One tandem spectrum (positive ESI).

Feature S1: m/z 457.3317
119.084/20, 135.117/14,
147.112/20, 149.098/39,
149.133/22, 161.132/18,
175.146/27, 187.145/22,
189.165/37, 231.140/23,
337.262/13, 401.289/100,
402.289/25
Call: Composition C29H45O4+; not identified further. A better scan would help confirm this. Some main peaks are unassigned, so the spectrum may be mixed. Observed at 6.6 min.

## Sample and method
Organism: Mus musculus
MS platform: maXis
This injection: time: post-injection day 9; genotype: ChAT-Cre; material: fecal pellet; method: C18 UHPLC maXis positive; treatment: DREADD stimulation; latitude and longitude as deposited: 34.15 N, 118.14 W; extract: 50% methanol
Project: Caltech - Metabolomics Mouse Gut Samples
